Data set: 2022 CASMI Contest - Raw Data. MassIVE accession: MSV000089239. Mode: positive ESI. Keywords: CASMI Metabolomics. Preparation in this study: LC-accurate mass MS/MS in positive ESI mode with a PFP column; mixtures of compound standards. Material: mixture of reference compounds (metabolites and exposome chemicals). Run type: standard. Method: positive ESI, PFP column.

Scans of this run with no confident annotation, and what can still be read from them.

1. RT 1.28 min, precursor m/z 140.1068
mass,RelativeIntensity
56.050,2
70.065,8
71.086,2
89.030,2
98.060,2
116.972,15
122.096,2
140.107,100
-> Neutral losses: H2O to 122.096, C3H6 to 98.060. Fragment formulas: 98.060 C5H8NO+, 70.065 C4H8N+, 56.050 C3H6N+. C8H14NO+; most likely C8H13NO as [M+H]+. No structure assigned.

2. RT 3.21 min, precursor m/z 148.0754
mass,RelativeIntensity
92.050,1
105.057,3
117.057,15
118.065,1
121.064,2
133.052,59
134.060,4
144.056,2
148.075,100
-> Tentatively 5-Methoxyindole, COc1ccc2[nH]ccc2c1 (C9H9NO, [M+H]+). Class: Indoles and derivatives.
Structure candidates for C9H9NO [M+H]+, most likely first: 5-Methoxyindole, COc1ccc2[nH]ccc2c1 (0.68) | 6-methoxy-1H-indole, COc1ccc2cc[nH]c2c1 (0.06) | 5-methoxy-2H-isoindole, COc1ccc2c[nH]cc2c1 (0.04) | other (0.22)

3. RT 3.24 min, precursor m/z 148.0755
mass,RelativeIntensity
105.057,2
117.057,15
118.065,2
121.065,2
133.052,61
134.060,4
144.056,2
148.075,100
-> Tentatively 5-Methoxyindole, COc1ccc2[nH]ccc2c1 (C9H9NO, [M+H]+). Class: Indoles and derivatives.
Structure candidates for C9H9NO [M+H]+, most likely first: 5-Methoxyindole, COc1ccc2[nH]ccc2c1 (0.68) | 6-methoxy-1H-indole, COc1ccc2cc[nH]c2c1 (0.06) | 5-methoxy-2H-isoindole, COc1ccc2c[nH]cc2c1 (0.04) | other (0.22)
